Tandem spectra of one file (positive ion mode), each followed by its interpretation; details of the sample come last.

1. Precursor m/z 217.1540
Major [>10%]: m/z 110.0987; 120.0835; 124.1121 [C8H14N+ loss of C2H7NO3]; 146.0619; 154.1221 [C9H16NO+ loss of CH5NO2]; 155.0704; 156.1005; 173.0829; 200.1270 [C10H18NO3+ loss of NH3]; 201.1328
Result: Tentative composition C10H21N2O3+. tR 1.1 min.

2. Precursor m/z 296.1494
Major [>10%]: m/z 120.0795; 136.0766 [C8H10NO+]; 149.1077; 164.0699 [C9H10NO2+]; 177.1017; 178.0862 [C10H12NO2+]; 179.0847 [C14H11+]; 195.1100; 196.0959 [C10H14NO3+]; 296.1492
Result: Likely formula C15H21NO5 ([M+H]+, ion C15H22NO5+). tR 1.1 min.

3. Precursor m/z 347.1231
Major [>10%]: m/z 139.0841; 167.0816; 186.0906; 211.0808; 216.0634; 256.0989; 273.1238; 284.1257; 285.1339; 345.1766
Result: Neutral losses: C2H2O3 to 273.1238. tR 1.1 min.

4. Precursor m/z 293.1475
Major [>10%]: m/z 120.0795; 142.0850; 146.0603 [C9H8NO+]; 149.1075 [C9H13N2+]; 167.0817 [C8H11N2O2+]; 178.0874 [C10H12NO2+]; 196.0955 [C10H14NO3+ loss of C5H7NO]; 275.1385 [C15H19N2O3+ loss of H2O]; 291.1370; 293.1495 [precursor]
Result: Likely formula C15H20N2O4 ([M+H]+, ion C15H21N2O4+). A better scan would help confirm this. tR 1.1 min.

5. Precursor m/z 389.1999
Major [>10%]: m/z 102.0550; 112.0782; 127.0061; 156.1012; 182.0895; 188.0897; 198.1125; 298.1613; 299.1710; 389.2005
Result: Fragments with one fitting formula: 102.0550 C4H8NO2+. tR 1.2 min.

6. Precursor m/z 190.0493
Major [>10%]: m/z 116.0497 [C8H6N+ loss of C2H2O3]; 128.0502 [C9H6N+ loss of CH2O3]; 130.0651; 144.0450 [C9H6NO+ loss of CH2O2]; 145.0452; 162.0538 [C9H8NO2+ loss of CO]; 172.0368; 190.0495 [precursor]
Minor [<10%]: m/z 101.0406; 163.0560
Result: [M+H]+ of C10H7NO3, probably Kynurenic acid, O=C(O)c1cc(=O)c2ccccc2[nH]1. Likely class: Quinolines and derivatives. tR 1.2 min.
Possible structures for C10H7NO3 [M+H]+ (probability): 83% Kynurenic acid, O=C(O)c1cc(=O)c2ccccc2[nH]1 | 17% something else

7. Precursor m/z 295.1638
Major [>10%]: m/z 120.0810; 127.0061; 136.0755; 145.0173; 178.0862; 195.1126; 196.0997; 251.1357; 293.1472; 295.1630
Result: Tentative composition C15H23N2O4+. A better scan would help confirm this. tR 1.2 min.

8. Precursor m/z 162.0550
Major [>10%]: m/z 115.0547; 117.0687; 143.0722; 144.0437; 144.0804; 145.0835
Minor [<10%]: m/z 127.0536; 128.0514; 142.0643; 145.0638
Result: Tentative composition C9H8NO2+. Possibly formed in the source. Much of the strong signal is not assigned to this ion. tR 1.3 min.

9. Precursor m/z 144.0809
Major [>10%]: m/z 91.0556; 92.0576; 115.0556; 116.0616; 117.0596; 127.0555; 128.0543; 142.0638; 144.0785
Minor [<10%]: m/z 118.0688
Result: Neutral losses: NH3 to 127.0555. Fragments with one fitting formula: 127.0555 C10H7+. tR 1.3 min.

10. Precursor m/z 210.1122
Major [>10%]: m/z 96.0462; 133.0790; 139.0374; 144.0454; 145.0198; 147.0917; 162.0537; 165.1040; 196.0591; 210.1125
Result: Likely formula C11H15NO3 ([M+H]+, ion C11H16NO3+). Much of the strong signal is not assigned to this ion. tR 1.3 min.

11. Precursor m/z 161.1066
Major [>10%]: m/z 115.0548 [C9H7+ loss of CH6N2]; 117.0685; 143.0733 [C10H9N+•]; 144.0806 [C10H10N+ loss of NH3]; 145.0827
Minor [<10%]: m/z 91.0568; 127.0531; 142.0649; 144.0456; 155.0613
Result: [M+H]+ of C10H12N2, probably Tryptamine, NCCc1c[nH]c2ccccc12. Likely class: Indoles and derivatives. tR 1.3 min.
Possible structures for C10H12N2 [M+H]+ (probability): 83% Tryptamine, NCCc1c[nH]c2ccccc12 | 17% something else

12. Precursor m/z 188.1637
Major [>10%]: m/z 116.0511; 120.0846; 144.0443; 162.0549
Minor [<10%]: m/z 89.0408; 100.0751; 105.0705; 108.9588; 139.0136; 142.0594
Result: Tentative composition C10H22NO2+. Much of the strong signal is not assigned to this ion. tR 1.4 min.

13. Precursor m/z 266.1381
Major [>10%]: m/z 96.0455 [C5H6NO+]; 120.0809 [C8H10N+]; 121.0858; 148.0761 [C9H10NO+]; 165.1039; 166.0840; 180.1013 [C10H14NO2+ loss of C4H6O2]; 204.0667 [C11H10NO3+ loss of C3H10O]; 221.1309; 266.1369 [precursor]
Result: Tentative composition C14H20NO4+. tR 1.4 min.

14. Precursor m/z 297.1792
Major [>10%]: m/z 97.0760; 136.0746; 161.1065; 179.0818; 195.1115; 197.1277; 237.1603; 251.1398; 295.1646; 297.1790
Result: Neutral losses: C2H4O2 to 237.1603. Fragments with one fitting formula: 97.0760 C5H9N2+. Tentative formulas, best first: C15H25N2O4+ 0.30. tR 1.4 min.

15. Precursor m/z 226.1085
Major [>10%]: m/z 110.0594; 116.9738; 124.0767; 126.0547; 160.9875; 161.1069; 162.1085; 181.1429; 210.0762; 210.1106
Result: Tentative composition C11H16NO4+. A better scan would help confirm this. Much of the strong signal is not assigned to this ion. tR 1.4 min.

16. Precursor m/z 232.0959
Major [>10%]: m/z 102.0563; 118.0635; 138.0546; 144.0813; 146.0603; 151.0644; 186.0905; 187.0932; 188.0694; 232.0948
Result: Neutral losses: CH2O2 to 186.0905. Fragments with one fitting formula: 144.0813 C10H10N+. tR 1.4 min.

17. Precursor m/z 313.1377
Major [>10%]: m/z 160.0391 [C9H6NO2+]; 162.0924 [C10H12NO+]; 190.0857 [C11H12NO2+]; 192.0992; 208.0961 [C11H14NO3+]; 216.0990; 217.0948; 235.1062 [C12H15N2O3+ loss of C2H6O3]; 236.0926 [C12H14NO4+ loss of C2H7NO2]; 260.0914 [C14H14NO4+ loss of 2 H2O + NH3]
Result: Tentative composition C14H21N2O6+. A better scan would help confirm this. tR 1.4 min.

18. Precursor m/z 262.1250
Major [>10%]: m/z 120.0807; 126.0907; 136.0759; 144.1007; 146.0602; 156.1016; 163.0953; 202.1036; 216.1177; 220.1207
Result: Neutral losses: C2H4O2 to 202.1036. Fragments with one fitting formula: 120.0807 C8H10N+. Possible markers: 120.0807 (phenylalanine immonium). tR 1.5 min.

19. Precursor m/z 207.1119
Major [>10%]: m/z 93.0593; 109.0764 [C6H9N2+ loss of C5H6O2]; 116.0506 [C8H6N+ loss of C3H9NO2]; 134.0616; 144.0440 [C9H6NO+ loss of C2H9NO]; 147.0903; 148.0419; 149.1073 [C9H13N2+ loss of C2H2O2]; 162.0539 [C9H8NO2+ loss of C2H7N]; 163.1233 [C10H15N2+ loss of CO2]
Result: Likely formula C11H14N2O2 ([M+H]+, ion C11H15N2O2+). tR 1.5 min.

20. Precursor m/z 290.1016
Major [>10%]: m/z 107.0509; 108.0441 [C6H6NO+]; 109.0515 [C6H7NO+•]; 123.0452 [C7H7O2+]; 165.0529; 230.0797 [C13H12NO3+ loss of C2H4O2]; 231.0801; 272.0908 [C15H14NO4+ loss of H2O]; 273.0953; 290.1012 [precursor]
Result: Likely formula C15H15NO5 ([M+H]+, ion C15H16NO5+). A better scan would help confirm this. tR 1.6 min.

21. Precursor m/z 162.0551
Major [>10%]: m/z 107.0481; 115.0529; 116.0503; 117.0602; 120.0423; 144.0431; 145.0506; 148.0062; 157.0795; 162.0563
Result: Composition C9H8NO2+; not identified further. Possibly formed in the source. tR 1.7 min.

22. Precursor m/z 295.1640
Major [>10%]: m/z 133.0759 [C8H9N2+]; 136.0770; 162.0579; 195.1117 [C10H15N2O2+]; 196.1150; 295.1641 [precursor]
Minor [<10%]: m/z 95.0599 [C5H7N2+]; 101.0608 [C5H9O2+]; 139.0404; 293.1497
Result: Tentative composition C15H23N2O4+. tR 1.7 min.
Possible structures for C15H22N2O4 [M+H]+ (probability): 14% CC(C)(C)OC(=O)NC(CO)C(=O)NCc1ccccc1 | 5% CC(C)(C)OC(=O)N1CCC(C#N)(C2COCC2=O)CC1 | 4% CC1CC12C(=O)N1CCCC1C(=O)N2C(=O)OC(C)(C)C | 77% something else

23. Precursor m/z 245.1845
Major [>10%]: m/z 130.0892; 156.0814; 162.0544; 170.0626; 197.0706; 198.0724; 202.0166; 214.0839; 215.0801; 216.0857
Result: Not annotated. tR 1.7 min.

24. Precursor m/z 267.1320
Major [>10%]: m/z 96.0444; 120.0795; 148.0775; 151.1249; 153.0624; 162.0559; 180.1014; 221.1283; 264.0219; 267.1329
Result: Tentative composition C13H19N2O4+. A better scan would help confirm this. tR 1.8 min.

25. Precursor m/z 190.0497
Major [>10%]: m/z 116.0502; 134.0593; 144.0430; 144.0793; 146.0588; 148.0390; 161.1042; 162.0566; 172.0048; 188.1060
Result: Composition C10H8NO3+; not identified further. A better scan would help confirm this. Much of the strong signal is not assigned to this ion. tR 1.8 min.

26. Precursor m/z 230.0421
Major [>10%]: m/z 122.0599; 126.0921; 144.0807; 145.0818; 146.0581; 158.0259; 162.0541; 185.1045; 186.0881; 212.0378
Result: Tentative composition C10H9NNaO4+. Another ion of the same compound would help confirm this. Much of the strong signal is not assigned to this ion. tR 1.8 min.

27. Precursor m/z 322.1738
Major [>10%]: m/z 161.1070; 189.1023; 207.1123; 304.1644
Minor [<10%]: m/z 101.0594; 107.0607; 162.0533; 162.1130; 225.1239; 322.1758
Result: Neutral losses: H2O to 304.1644. Tentative formulas, best first: C16H24N3O4+ 0.76. Top candidate: [M+H]+ of C16H23N3O4. Assuming C16H24N3O4+: fragments: 304.1644 C16H22N3O3+, 225.1239 C11H17N2O3+, 207.1123 C11H15N2O2+, 189.1023 C11H13N2O+, 161.1070 C10H13N2+, 107.0607 C6H7N2+, 101.0594 C5H9O2+. tR 1.8 min.

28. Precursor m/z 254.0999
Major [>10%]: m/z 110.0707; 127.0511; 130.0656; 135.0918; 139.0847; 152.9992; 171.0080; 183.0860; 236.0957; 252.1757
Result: Fragments with one fitting formula: 130.0656 C9H8N+. Possible markers: 130.0656 (indole methylene). tR 1.9 min.

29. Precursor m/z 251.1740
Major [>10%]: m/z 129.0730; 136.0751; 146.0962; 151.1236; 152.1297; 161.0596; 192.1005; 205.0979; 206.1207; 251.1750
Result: Tentative composition C14H23N2O2+. A better scan would help confirm this. tR 1.9 min.

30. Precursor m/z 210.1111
Major [>10%]: m/z 106.0636; 116.0507 [C8H6N+ loss of C3H10O3]; 134.0594 [C8H8NO+ loss of C3H8O2]; 136.0754 [C8H10NO+ loss of C3H6O2]; 144.0464; 150.0901; 152.0947; 162.0550 [C9H8NO2+ loss of C2H8O]; 163.0576; 165.1003
Result: Tentative composition C11H16NO3+. tR 2.1 min.

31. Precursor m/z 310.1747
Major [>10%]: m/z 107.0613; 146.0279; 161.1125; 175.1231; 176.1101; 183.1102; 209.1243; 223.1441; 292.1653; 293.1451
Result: Neutral losses: H2O to 292.1653. Tentative formulas, best first: C15H24N3O4+ 0.85. Top candidate: [M+H]+ of C15H23N3O4. Assuming C15H24N3O4+: assigned ions: 292.1653 C15H22N3O3+, 223.1441 C12H19N2O2+, 175.1231 C11H15N2+, 107.0613 C6H7N2+. tR 2.1 min.

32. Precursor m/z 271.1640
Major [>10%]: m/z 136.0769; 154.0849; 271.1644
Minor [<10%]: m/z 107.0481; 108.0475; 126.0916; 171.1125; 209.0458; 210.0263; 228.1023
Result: Not annotated. tR 2.1 min.

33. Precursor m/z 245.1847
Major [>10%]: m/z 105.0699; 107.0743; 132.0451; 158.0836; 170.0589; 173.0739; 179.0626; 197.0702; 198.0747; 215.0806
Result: Not annotated. tR 2.2 min.

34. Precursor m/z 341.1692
Major [>10%]: m/z 177.1031 [C10H13N2O+]; 187.0859 [C11H11N2O+]; 205.0962 [C11H13N2O2+]; 223.1090 [C11H15N2O3+]; 224.0912 [C11H14NO4+]; 239.1367; 241.1185 [C11H17N2O4+]; 323.1569; 339.1872; 341.1694 [precursor]
Result: Likely formula C16H24N2O6 ([M+H]+, ion C16H25N2O6+). A better scan would help confirm this. tR 2.3 min.

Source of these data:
Sample origin: Homo sapiens
Instrument: maXis
Method: aqueous extract, maXis
Material: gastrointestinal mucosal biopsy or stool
Study: Human dataset
